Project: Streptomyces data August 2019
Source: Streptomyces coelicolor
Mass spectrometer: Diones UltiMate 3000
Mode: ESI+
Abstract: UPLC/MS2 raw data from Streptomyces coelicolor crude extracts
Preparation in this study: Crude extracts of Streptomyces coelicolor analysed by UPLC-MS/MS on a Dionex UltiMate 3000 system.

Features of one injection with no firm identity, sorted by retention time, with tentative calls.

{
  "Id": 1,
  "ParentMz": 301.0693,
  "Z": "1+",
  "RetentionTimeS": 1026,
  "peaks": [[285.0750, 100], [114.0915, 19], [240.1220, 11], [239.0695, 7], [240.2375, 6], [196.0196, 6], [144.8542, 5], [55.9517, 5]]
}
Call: Ion formula probably C16H13O6+. This scan alone may not settle the call.

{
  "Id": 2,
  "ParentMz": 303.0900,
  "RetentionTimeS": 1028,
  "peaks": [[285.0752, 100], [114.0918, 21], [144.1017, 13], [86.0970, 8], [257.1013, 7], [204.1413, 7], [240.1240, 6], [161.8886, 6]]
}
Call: Small ions: 86.0970 C5H12N+.

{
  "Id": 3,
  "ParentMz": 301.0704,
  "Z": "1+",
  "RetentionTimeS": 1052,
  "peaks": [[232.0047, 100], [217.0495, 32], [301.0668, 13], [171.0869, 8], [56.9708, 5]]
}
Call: Ion formula C16H13O6+; adduct and structure open. This scan alone may not settle the call. Some main peaks are unassigned, so the spectrum may be mixed.

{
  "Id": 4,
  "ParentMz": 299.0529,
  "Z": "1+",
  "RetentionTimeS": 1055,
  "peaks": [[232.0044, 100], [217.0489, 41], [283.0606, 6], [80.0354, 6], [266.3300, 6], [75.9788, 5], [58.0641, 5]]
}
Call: Ion formula probably C14H12NaO6+. Some main peaks are unassigned, so the spectrum may be mixed.

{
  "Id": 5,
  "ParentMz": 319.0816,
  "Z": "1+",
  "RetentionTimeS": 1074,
  "peaks": [[233.0800, 100, "C13H13O4+ loss of C3H2O3"], [259.0591, 40, "C14H11O5+ loss of C2H4O2"], [301.0694, 38, "C16H13O6+ loss of H2O"], [151.0385, 37, "C8H7O3+"], [217.0488, 20, "C12H9O4+"], [283.0594, 15, "C16H11O5+ loss of 2 H2O"], [189.0539, 14, "C11H9O3+"], [231.0650, 11, "C13H11O4+ loss of C3H4O3"], [191.0701, 11, "C11H11O3+"], [167.0334, 11, "C8H7O4+"], [260.1458, 9], [273.0739, 8, "C15H13O5+ loss of CH2O2"], [309.0631, 7], [203.0698, 7, "C12H11O3+"], [195.0283, 5, "C9H7O5+"], [235.0599, 5, "C12H11O5+ loss of C4H4O2"], [277.1732, 5], [193.0489, 5, "C10H9O4+"]]
}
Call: [M+H]+ of C16H14O7, probably SEK-4b, Cc1cc(O)cc2c1C(=O)CC(O)(Cc1cc(O)cc(=O)o1)O2. (p = 0.76).
Ranked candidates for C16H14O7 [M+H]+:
SEK-4b, Cc1cc(O)cc2c1C(=O)CC(O)(Cc1cc(O)cc(=O)o1)O2 0.76
Cc1cc(O)cc2oc(CC(=O)CC(=O)CC(=O)O)cc(=O)c12 0.04
something else 0.20

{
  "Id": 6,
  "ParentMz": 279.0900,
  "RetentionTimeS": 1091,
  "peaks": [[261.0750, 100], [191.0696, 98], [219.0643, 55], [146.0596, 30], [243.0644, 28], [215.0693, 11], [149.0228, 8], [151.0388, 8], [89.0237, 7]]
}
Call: Reads as calcium adduct ion (CaC13H19O4+). (p = 0.51)

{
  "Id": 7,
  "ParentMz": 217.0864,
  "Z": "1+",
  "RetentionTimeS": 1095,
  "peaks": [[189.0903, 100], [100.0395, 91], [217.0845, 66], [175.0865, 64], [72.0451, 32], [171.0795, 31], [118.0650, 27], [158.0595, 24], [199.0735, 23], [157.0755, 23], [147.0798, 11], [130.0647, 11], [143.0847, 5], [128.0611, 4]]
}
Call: Ion formula C13H13O3+; adduct and structure open. This scan alone may not settle the call. Some main peaks are unassigned, so the spectrum may be mixed.

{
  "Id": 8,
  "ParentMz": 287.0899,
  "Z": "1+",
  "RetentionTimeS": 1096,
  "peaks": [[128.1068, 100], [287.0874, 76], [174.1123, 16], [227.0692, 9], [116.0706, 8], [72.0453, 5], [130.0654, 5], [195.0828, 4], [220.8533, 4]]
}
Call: Ion formula C14H16NaO5+; adduct and structure open. Another ion of the same compound would help confirm this. Some main peaks are unassigned, so the spectrum may be mixed.

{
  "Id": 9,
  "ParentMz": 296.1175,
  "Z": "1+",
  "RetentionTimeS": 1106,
  "peaks": [[278.1059, 100, "C12H16N5OS+ loss of H2O"], [212.0593, 68, "C7H10N5OS+ loss of C5H8O"], [263.0825, 66, "C11H13N5OS+•"], [194.0489, 54, "C7H8N5S+"], [260.0955, 41, "C12H14N5S+ loss of 2 H2O"], [246.0796, 32, "C11H12N5S+ loss of CH6O2"], [231.1105, 25, "C11H13N5O+•"], [232.1183, 16, "C11H14N5O+ loss of CH4OS"], [96.0810, 15, "C6H10N+"], [231.0699, 15, "C11H11N4S+ loss of CH7NO2"], [248.0954, 15, "C11H14N5S+ loss of CH4O2"], [165.0224, 13, "C6H5N4S+"], [296.1164, 11, "C12H18N5O2S+ (precursor)"], [179.0380, 10, "C7H7N4S+"], [214.0841, 8], [216.0874, 8, "C10H10N5O+ loss of C2H8OS"], [215.1159, 8], [135.0660, 6, "C6H7N4+"], [174.0766, 6, "C8H8N5+"], [214.1077, 5, "C11H12N5+ loss of CH6O2S"], [190.0716, 5, "C8H8N5O+"], [196.0647, 4, "C7H10N5S+"]]
}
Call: Ion formula probably C12H18N5O2S+. (p = 0.81)

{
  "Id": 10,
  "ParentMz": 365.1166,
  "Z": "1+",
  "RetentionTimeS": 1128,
  "peaks": [[236.0732, 100, "C12H14NO2S+"], [205.1090, 60, "C12H15NO2+•"], [194.0263, 54, "C9H8NO2S+"], [130.0496, 53, "C5H8NO3+"], [204.1011, 51, "C12H14NO2+"], [202.0861, 20, "C12H12NO2+"], [253.0639, 18, "C11H13N2O3S+"], [166.0323, 16, "C8H8NOS+"], [203.0941, 16, "C12H13NO2+•"], [235.1102, 15], [218.0629, 15, "C12H12NOS+"], [176.1068, 15, "C11H14NO+"], [134.0596, 12, "C8H8NO+"], [84.0450, 12, "C4H6NO+"], [323.1063, 9, "C15H19N2O4S+ loss of C2H2O"], [233.0736, 7, "C12H13N2OS+"], [147.0474, 6, "C6H11O2S+"], [187.0990, 5], [235.0538, 5, "C11H11N2O2S+"], [295.0740, 5, "C13H15N2O4S+ loss of C4H6O"], [261.1054, 5, "C14H17N2OS+"], [194.0633, 4, "C10H12NOS+"]]
}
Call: Ion formula probably C17H21N2O5S+. (p = 0.53)

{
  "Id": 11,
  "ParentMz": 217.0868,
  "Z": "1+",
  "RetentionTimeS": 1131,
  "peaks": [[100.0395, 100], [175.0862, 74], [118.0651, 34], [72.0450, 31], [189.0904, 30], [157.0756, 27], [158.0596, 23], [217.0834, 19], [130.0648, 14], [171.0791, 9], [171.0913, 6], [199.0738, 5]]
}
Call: Ion formula probably C13H13O3+. This scan alone may not settle the call. Some main peaks are unassigned, so the spectrum may be mixed.

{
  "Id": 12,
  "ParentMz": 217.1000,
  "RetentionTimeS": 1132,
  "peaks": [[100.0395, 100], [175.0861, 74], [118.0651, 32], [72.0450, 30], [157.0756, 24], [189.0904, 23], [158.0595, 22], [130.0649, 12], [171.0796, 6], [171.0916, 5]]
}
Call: Small ions: 100.0395 C4H6NO2+, 72.0450 C3H6NO+.

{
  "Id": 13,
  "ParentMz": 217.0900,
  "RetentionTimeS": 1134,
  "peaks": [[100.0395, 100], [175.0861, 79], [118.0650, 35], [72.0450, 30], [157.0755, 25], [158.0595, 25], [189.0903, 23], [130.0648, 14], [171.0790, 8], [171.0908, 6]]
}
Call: No annotation.

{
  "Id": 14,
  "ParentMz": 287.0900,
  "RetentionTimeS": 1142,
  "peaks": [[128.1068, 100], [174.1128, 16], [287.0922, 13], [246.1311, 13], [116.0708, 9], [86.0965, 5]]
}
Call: Small ions: 116.0708 C5H10NO2+.

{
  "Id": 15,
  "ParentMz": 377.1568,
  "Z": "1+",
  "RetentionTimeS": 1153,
  "peaks": [[216.0872, 100], [345.1292, 38, "C15H17N6O4+ loss of CH4O"], [377.1553, 22, "C16H21N6O5+ (precursor)"]]
}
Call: [M+H]+ of C16H20N6O5; a weak lead is COC(=O)NC(CCc1c(C)nc2n(C)c3nc[nH]c3c(=O)n12)C(=O)OC or something close to it. (p = 0.52).
Ranked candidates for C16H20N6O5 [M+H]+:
COC(=O)NC(CCc1c(C)nc2n(C)c3nc[nH]c3c(=O)n12)C(=O)OC 0.43
something else 0.57

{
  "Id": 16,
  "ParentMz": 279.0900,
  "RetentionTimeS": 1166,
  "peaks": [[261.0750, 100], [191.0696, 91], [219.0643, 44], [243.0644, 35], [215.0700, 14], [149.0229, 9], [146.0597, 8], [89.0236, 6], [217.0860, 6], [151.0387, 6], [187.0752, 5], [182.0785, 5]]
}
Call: Reads as calcium adduct ion (CaC13H19O4+). (p = 0.51)

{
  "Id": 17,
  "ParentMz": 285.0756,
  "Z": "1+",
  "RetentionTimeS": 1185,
  "peaks": [[227.0697, 100, "C14H11O3+ loss of C2H2O2"], [199.0741, 37, "C13H11O2+ loss of C3H2O3"], [241.0851, 36, "C15H13O3+ loss of CO2"], [116.0706, 34], [128.1066, 33], [223.0747, 29, "C15H11O2+ loss of CH2O3"], [144.1017, 7], [269.0802, 7], [61.0114, 6], [144.8861, 6], [111.0080, 5, "C5H3O3+"], [70.0659, 5], [72.0813, 5], [195.0788, 5], [246.1320, 5], [100.0328, 5], [229.0427, 5], [86.0972, 5], [134.0914, 5], [65.9730, 4], [68.9250, 4]]
}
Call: Ion formula probably C16H13O5+. (p = 0.58)

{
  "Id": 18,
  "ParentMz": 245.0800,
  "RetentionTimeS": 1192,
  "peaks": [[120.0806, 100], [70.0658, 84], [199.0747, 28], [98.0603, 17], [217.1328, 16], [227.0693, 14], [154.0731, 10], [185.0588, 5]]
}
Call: Mass differences fit H2O to 227.0693, CH2O2 to 199.0747. Small ions: 98.0603 C5H8NO+, 70.0658 C4H8N+. Possible markers: 70.0658 (proline immonium). Formula candidates: C9H14ClN4O2+ (83% of fragment height); C8H14N4O3P+ (87% of fragment height).

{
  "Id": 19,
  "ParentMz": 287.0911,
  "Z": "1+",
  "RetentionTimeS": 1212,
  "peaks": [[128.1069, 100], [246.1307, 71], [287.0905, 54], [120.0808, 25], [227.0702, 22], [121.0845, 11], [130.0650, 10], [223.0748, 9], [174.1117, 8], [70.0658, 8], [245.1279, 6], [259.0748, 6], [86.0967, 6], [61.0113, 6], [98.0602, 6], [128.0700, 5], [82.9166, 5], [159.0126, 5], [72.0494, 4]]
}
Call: Mass differences fit C2H4O2 to 227.0702. Small ions: 130.0650 C9H8N+, 128.1069 C7H14NO+, 120.0808 C8H10N+, 98.0602 C5H8NO+, 86.0967 C5H12N+, 70.0658 C4H8N+. Possible markers: 120.0808 (phenylalanine immonium).

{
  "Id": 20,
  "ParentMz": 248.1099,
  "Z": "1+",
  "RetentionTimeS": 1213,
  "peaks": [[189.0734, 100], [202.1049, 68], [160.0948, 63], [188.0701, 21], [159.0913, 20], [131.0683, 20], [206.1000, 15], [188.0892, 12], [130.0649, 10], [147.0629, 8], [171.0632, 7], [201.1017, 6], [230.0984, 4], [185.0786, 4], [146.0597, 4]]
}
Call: Mass differences fit C2H2O to 206.1000, CH2O2 to 202.1049, C2H4O2 to 188.0892. Small ions: 130.0649 C9H8N+.

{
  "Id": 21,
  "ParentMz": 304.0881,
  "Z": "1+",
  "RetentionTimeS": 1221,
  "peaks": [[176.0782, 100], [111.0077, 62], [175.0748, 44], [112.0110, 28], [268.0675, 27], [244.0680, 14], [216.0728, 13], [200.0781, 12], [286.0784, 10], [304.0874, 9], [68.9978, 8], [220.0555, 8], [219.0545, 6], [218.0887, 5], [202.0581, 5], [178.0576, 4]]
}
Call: Mass differences fit 2 H2O to 268.0675. Formula candidates: C11H19N3O3PS+ (97% of fragment height).

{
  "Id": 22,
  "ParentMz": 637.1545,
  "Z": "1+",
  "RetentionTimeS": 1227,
  "peaks": [[217.0488, 100, "C12H9O4+"], [301.0695, 98, "C16H13O6+"], [259.0591, 58, "C14H11O5+"], [283.0593, 8, "C16H11O5+"], [235.0594, 5, "C12H11O5+"], [243.0277, 4, "C13H7O5+"]]
}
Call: Ion formula probably C32H29O14+. (p = 0.67)
